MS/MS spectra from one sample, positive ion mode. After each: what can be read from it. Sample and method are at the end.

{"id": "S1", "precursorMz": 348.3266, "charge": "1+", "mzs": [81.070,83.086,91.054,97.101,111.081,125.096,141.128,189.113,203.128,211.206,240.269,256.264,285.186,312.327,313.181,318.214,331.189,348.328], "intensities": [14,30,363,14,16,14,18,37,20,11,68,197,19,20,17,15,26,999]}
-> Likely formula C23H42NO ([M]+, ion C23H42NO+). Likely class: Benzene and substituted derivatives. (p = 0.85). RT 578 s.
Peaks:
83.086 = C6H11+
91.054 = C7H7+
111.081 = C7H11O+
141.128 = C9H17O+
240.269 = C16H34N+
256.264 = C16H34NO+ (C7H8 lost)
348.328 = C23H42NO+ precursor
Chance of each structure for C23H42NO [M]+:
16% CCCCCCCCCCCCC(O)C[N+](C)(C)Cc1ccccc1 (in silico)
84% none of these

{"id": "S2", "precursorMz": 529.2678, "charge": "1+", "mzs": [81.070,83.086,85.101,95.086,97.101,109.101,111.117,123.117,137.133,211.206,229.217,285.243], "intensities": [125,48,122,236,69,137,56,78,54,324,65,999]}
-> Probably SQMG 14:0, C23H44O11S, as [M+H]+. (p = 0.83). RT 577 s.
Peaks:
81.070 = C6H9+
83.086 = C6H11+
85.101 = C6H13+
95.086 = C7H11+
97.101 = C7H13+
109.101 = C8H13+
111.117 = C8H15+
123.117 = C9H15+
137.133 = C10H17+
211.206 = C14H27O+
229.217 = C14H29O2+
285.243 = C17H33O3+

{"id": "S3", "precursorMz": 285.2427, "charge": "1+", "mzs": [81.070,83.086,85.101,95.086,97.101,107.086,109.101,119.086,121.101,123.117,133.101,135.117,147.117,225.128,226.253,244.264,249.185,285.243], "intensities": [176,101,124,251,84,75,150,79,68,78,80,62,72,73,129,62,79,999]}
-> A weak lead: MG 14:0, C17H34O4, [M+H-H2O]+. (p = 0.53). RT 584 s.
Peaks:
81.070 = C6H9+
83.086 = C6H11+
85.101 = C6H13+
95.086 = C7H11+
97.101 = C7H13+
107.086 = C8H11+
109.101 = C8H13+
119.086 = C9H11+
121.101 = C9H13+
123.117 = C9H15+
133.101 = C10H13+
135.117 = C10H15+
147.117 = C11H15+
285.243 = C17H33O3+ precursor

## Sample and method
Source given for the study: environmental samples
Acquired on: Q Exactive
Preparation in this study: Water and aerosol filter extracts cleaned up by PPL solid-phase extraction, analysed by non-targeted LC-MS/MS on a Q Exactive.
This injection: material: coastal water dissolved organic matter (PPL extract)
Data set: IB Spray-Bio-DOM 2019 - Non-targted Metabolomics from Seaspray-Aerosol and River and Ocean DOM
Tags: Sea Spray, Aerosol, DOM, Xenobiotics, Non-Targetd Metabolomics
